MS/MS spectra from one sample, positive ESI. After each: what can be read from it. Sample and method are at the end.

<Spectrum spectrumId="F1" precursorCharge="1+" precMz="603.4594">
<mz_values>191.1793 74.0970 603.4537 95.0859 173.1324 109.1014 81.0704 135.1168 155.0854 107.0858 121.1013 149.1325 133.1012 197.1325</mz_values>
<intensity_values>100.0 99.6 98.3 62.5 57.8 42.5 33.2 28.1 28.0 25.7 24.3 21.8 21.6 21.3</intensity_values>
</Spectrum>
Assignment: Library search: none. No confident formula. By mass alone: 155.0854 C12H11+, 109.1014 C8H13+, 107.0858 C8H11+, 95.0859 C7H11+, 81.0704 C6H9+. RT 11.5 min.

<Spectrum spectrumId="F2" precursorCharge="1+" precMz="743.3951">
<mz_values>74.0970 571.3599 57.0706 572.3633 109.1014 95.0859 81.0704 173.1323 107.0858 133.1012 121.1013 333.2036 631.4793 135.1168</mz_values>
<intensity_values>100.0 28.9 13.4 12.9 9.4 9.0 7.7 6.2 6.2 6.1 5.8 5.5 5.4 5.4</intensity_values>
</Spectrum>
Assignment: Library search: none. No confident formula. By mass alone: 109.1014 C8H13+, 107.0858 C8H11+, 95.0859 C7H11+, 81.0704 C6H9+. RT 11.6 min.

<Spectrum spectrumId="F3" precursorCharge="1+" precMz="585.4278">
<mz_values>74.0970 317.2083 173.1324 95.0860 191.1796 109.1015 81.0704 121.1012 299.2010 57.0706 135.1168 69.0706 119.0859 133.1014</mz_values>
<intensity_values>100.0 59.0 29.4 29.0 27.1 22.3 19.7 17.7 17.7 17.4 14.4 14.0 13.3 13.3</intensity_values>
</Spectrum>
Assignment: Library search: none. No confident formula. By mass alone: 119.0859 C9H11+, 109.1015 C8H13+, 95.0860 C7H11+, 81.0704 C6H9+. RT 11.6 min.

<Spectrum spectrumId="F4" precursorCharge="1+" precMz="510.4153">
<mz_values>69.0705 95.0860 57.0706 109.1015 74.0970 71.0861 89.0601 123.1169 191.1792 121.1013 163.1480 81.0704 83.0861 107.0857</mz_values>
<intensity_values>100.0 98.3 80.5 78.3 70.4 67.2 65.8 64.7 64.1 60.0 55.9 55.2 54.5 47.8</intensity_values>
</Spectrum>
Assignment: Ion C30H56NO5+, likely [M+H]+ of C30H55NO5; structure open. RT 11.7 min.
Peak assignments: 57.0706: C4H9+ | 69.0705: C5H9+ | 71.0861: C5H11+ | 74.0970: C4H12N+ | 81.0704: C6H9+ | 83.0861: C6H11+ | 95.0860: C7H11+ | 107.0857: C8H11+ | 109.1015: C8H13+ | 163.1480: C12H19+ | 191.1792: C14H23+

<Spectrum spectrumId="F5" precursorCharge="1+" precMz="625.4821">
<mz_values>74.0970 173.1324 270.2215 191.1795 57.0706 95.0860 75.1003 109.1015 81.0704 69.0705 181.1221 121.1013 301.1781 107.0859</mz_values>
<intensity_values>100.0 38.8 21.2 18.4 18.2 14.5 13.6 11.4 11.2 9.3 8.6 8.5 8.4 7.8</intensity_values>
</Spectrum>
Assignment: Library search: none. No confident formula. By mass alone: 109.1015 C8H13+, 107.0859 C8H11+, 95.0860 C7H11+. RT 11.5 min.

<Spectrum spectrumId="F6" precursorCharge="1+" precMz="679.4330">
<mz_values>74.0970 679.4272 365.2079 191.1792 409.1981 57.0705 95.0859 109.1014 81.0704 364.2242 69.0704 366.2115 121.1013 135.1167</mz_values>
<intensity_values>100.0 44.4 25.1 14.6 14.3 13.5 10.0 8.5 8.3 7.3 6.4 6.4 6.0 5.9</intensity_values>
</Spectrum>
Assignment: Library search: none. No confident formula. By mass alone: 109.1014 C8H13+, 95.0859 C7H11+, 81.0704 C6H9+, 74.0970 C4H12N+. RT 11.5 min.

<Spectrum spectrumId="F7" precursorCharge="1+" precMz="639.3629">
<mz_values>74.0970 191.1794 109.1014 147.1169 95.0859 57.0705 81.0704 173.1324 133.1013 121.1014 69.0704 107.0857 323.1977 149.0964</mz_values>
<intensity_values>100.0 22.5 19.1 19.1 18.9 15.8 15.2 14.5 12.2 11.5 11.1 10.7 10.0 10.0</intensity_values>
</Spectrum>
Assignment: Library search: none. No confident formula. By mass alone: 149.0964 C10H13O+, 109.1014 C8H13+, 107.0857 C8H11+, 95.0859 C7H11+, 81.0704 C6H9+. RT 11.6 min.

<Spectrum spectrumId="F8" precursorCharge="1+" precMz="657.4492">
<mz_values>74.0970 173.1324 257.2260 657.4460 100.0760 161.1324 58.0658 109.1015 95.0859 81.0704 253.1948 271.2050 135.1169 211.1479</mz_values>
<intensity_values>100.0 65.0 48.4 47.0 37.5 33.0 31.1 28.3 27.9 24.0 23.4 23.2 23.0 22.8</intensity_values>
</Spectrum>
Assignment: Tentative composition C41H62NaO5+. This ion alone may not settle the call. RT 11.6 min.
Peak assignments: 81.0704: C6H9+ | 95.0859: C7H11+ | 109.1015: C8H13+ | 211.1479: C16H19+ | 253.1948: C19H25+ | 257.2260: C19H29+ | 271.2050: C19H27O+ | 657.4460: precursor

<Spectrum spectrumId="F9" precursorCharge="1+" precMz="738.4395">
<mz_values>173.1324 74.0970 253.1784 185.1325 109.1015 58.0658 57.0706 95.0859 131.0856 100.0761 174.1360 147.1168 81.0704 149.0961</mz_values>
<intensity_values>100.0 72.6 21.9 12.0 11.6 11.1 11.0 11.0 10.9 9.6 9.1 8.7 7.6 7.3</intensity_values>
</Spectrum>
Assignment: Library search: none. No confident formula. By mass alone: 149.0961 C10H13O+, 109.1015 C8H13+, 100.0761 C5H10NO+, 95.0859 C7H11+. RT 11.6 min.

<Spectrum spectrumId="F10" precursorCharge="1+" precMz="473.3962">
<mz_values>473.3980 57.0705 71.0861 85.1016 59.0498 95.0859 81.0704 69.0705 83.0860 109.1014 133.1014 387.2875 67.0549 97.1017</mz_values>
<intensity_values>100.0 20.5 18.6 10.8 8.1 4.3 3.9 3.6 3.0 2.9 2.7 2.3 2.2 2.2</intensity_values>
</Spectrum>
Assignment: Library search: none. No confident formula. By mass alone: 109.1014 C8H13+, 97.1017 C7H13+, 95.0859 C7H11+, 85.1016 C6H13+, 83.0860 C6H11+, 81.0704 C6H9+. RT 11.6 min.

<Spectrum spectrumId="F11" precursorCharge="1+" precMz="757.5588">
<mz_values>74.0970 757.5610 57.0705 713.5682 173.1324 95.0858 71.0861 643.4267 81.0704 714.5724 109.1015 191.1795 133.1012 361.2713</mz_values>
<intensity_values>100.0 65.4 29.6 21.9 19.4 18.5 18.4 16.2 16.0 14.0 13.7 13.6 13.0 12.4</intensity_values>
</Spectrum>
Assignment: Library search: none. No confident formula. By mass alone: 109.1015 C8H13+, 95.0858 C7H11+, 81.0704 C6H9+. RT 11.4 min.

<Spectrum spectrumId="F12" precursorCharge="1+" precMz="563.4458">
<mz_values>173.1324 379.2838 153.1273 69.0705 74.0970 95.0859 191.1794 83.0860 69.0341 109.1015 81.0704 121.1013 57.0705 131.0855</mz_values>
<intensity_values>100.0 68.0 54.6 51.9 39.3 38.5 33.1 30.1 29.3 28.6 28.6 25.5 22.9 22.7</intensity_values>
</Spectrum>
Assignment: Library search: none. No confident formula. By mass alone: 153.1273 C10H17O+, 109.1015 C8H13+, 95.0859 C7H11+, 83.0860 C6H11+, 81.0704 C6H9+, 74.0970 C4H12N+. RT 11.6 min.

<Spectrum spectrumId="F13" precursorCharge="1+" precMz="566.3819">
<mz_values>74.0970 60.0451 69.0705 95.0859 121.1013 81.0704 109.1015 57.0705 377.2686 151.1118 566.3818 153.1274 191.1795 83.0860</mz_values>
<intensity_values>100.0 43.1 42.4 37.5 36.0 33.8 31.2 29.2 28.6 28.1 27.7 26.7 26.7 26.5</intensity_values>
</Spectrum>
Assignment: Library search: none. No confident formula. By mass alone: 153.1274 C10H17O+, 151.1118 C10H15O+, 109.1015 C8H13+, 95.0859 C7H11+, 83.0860 C6H11+, 81.0704 C6H9+. RT 11.5 min.

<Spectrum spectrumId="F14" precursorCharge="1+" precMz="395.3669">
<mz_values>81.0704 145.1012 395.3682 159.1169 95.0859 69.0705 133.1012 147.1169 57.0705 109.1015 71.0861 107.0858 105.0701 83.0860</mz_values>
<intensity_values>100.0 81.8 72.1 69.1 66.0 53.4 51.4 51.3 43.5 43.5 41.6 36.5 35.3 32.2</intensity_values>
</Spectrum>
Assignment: Ion C29H47+, likely [M+H-2H2O]+ of C29H50O2; structure open. Likely class: Steroids and steroid derivatives. RT 11.5 min.
Peak assignments: 57.0705: C4H9+ | 69.0705: C5H9+ | 71.0861: C5H11+ | 81.0704: C6H9+ | 83.0860: C6H11+ | 95.0859: C7H11+ | 105.0701: C8H9+ | 107.0858: C8H11+ | 109.1015: C8H13+ | 395.3682: precursor

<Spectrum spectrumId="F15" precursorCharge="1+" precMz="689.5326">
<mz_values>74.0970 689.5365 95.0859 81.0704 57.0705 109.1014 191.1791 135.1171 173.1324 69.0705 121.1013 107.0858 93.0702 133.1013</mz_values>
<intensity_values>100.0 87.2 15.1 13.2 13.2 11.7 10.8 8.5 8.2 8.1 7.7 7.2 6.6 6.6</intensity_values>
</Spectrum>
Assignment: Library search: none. No confident formula. By mass alone: 109.1014 C8H13+, 107.0858 C8H11+, 95.0859 C7H11+, 93.0702 C7H9+, 81.0704 C6H9+. RT 11.6 min.

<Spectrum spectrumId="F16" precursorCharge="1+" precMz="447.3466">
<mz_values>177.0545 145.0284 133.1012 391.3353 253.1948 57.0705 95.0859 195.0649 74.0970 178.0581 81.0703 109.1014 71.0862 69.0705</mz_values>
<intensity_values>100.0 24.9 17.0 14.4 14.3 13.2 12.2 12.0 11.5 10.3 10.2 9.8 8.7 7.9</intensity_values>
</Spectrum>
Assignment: Tentative composition C28H47O4+. RT 11.5 min.
Peak assignments: 57.0705: C4H9+ | 69.0705: C5H9+ | 71.0862: C5H11+ | 81.0703: C6H9+ | 95.0859: C7H11+ | 109.1014: C8H13+ | 145.0284: C9H5O2+ | 177.0545: C10H9O3+ | 195.0649: C10H11O4+

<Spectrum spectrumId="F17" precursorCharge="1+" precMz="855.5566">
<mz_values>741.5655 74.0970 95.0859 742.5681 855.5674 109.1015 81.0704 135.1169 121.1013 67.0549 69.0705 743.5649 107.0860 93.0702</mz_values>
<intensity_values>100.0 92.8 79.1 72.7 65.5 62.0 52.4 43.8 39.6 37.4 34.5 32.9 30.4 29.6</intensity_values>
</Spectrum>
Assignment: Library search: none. No confident formula. By mass alone: 109.1015 C8H13+, 107.0860 C8H11+, 95.0859 C7H11+, 93.0702 C7H9+, 81.0704 C6H9+. RT 11.6 min.

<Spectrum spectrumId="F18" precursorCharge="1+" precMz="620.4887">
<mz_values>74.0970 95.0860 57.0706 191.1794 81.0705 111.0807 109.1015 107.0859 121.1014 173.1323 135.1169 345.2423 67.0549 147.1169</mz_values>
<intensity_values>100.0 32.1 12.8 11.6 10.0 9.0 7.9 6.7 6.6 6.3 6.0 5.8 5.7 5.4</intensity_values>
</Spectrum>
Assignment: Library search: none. No confident formula. By mass alone: 111.0807 C7H11O+, 109.1015 C8H13+, 107.0859 C8H11+, 95.0860 C7H11+. RT 11.5 min.

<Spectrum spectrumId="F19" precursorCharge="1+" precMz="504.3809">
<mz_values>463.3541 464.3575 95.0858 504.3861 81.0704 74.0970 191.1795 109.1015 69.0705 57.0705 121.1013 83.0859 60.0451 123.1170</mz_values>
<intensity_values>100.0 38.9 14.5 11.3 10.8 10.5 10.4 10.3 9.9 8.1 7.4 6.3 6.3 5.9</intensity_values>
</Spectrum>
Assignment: Tentative composition C32H51NNaO2+. This ion alone may not settle the call. RT 11.5 min.
Peak assignments: 57.0705: C4H9+ | 60.0451: C2H6NO+ | 69.0705: C5H9+ | 74.0970: C4H12N+ | 81.0704: C6H9+ | 83.0859: C6H11+ | 95.0858: C7H11+ | 109.1015: C8H13+ | 191.1795: C14H23+ | 463.3541: C30H48NaO2+ | 504.3861: precursor

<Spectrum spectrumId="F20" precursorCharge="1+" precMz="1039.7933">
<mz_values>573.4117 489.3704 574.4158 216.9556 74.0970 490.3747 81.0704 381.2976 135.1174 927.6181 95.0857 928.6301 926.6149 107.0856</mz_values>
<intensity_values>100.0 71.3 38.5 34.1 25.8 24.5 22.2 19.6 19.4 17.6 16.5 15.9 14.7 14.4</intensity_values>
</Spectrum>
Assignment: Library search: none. No confident formula. By mass alone: 107.0856 C8H11+, 95.0857 C7H11+, 81.0704 C6H9+, 74.0970 C4H12N+. RT 11.6 min.

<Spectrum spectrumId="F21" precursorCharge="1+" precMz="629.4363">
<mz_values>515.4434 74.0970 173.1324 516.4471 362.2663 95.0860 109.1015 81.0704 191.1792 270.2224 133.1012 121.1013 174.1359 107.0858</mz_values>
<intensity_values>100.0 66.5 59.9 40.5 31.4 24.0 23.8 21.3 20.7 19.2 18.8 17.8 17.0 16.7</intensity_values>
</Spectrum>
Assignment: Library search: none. No confident formula. By mass alone: 109.1015 C8H13+, 107.0858 C8H11+, 95.0860 C7H11+, 81.0704 C6H9+. RT 11.6 min.

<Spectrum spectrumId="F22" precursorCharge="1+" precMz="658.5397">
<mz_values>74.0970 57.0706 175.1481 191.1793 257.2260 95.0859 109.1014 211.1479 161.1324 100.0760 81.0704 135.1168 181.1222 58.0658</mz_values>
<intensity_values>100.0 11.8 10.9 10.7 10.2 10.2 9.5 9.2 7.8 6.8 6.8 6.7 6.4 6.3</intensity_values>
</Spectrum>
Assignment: Tentative composition C41H72NO5+. RT 11.5 min.
Peak assignments: 57.0706: C4H9+ | 58.0658: C3H8N+ | 74.0970: C4H12N+ | 81.0704: C6H9+ | 95.0859: C7H11+ | 100.0760: C5H10NO+ | 109.1014: C8H13+ | 175.1481: C13H19+ | 181.1222: C11H17O2+ | 191.1793: C14H23+ | 211.1479: C16H19+ | 257.2260: C19H29+

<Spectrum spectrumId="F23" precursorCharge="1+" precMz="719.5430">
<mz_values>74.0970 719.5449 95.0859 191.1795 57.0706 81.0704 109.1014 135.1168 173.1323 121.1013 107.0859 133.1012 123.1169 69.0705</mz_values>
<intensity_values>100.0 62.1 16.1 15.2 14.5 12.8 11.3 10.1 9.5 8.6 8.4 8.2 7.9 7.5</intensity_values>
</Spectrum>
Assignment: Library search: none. No confident formula. By mass alone: 109.1014 C8H13+, 107.0859 C8H11+, 95.0859 C7H11+, 81.0704 C6H9+. RT 11.6 min.

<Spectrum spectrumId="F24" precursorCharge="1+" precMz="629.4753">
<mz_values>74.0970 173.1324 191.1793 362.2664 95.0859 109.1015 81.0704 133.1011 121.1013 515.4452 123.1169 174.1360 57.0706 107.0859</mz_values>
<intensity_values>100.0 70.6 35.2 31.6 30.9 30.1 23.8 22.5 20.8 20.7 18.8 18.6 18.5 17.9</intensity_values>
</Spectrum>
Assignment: Tentative composition C37H66NaO6+. This spectrum alone may not be enough to confirm it. RT 11.7 min.
Peak assignments: 57.0706: C4H9+ | 81.0704: C6H9+ | 95.0859: C7H11+ | 107.0859: C8H11+ | 109.1015: C8H13+ | 191.1793: C14H23+

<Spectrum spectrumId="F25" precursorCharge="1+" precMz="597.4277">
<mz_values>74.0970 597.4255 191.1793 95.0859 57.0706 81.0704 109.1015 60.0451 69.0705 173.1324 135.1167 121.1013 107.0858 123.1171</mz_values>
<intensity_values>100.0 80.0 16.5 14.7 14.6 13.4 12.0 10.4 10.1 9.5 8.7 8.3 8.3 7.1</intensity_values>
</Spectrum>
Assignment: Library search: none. No confident formula. By mass alone: 109.1015 C8H13+, 107.0858 C8H11+, 95.0859 C7H11+, 81.0704 C6H9+. RT 11.5 min.

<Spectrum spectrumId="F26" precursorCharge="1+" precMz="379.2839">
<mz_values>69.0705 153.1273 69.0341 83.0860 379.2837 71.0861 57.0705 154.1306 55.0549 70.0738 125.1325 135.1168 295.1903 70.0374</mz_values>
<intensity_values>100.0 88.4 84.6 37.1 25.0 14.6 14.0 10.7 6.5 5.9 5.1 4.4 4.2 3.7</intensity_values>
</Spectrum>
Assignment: Tentative composition C23H39O4+. RT 11.5 min.
Peak assignments: 55.0549: C4H7+ | 57.0705: C4H9+ | 69.0341: C4H5O+ | 69.0705: C5H9+ | 71.0861: C5H11+ | 83.0860: C6H11+ | 125.1325: C9H17+ | 153.1273: C10H17O+ | 295.1903: C17H27O4+ | 379.2837: precursor

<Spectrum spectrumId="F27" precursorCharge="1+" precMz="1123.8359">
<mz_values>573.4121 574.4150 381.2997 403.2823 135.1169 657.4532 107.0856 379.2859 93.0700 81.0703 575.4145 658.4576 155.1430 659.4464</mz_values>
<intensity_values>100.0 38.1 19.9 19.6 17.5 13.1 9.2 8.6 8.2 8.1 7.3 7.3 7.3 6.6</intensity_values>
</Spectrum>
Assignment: Tentative composition C66H116NaO12+. This ion alone may not settle the call. Some main peaks are unassigned, so the spectrum may be mixed. RT 11.6 min.

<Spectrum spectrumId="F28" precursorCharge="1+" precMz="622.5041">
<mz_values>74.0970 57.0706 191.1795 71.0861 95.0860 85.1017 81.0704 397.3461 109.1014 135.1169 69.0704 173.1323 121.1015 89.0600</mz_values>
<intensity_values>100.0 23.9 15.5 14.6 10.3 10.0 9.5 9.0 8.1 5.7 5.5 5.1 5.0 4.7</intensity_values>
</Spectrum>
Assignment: Tentative composition C37H68NO6+. RT 11.6 min.
Peak assignments: 57.0706: C4H9+ | 69.0704: C5H9+ | 71.0861: C5H11+ | 81.0704: C6H9+ | 85.1017: C6H13+ | 95.0860: C7H11+ | 109.1014: C8H13+ | 191.1795: C14H23+

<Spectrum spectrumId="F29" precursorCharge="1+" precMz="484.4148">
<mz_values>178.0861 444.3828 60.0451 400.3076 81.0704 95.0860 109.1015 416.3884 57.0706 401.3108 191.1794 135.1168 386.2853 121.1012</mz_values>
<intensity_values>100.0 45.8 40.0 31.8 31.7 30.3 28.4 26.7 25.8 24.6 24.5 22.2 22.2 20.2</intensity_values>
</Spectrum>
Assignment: Tentative composition C32H54NO2+. This ion alone may not settle the call. RT 11.6 min.
Peak assignments: 57.0706: C4H9+ | 81.0704: C6H9+ | 95.0860: C7H11+ | 109.1015: C8H13+ | 178.0861: C10H12NO2+ | 191.1794: C14H23+ | 416.3884: C28H50NO+ | 444.3828: C29H50NO2+

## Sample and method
Source given for the study: environmental samples
Acquired on: Q Exactive HF
Preparation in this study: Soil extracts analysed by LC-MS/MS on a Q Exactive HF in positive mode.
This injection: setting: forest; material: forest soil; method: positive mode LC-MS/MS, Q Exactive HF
Study: Tuebingen Forest Soil Meta-Metabolome
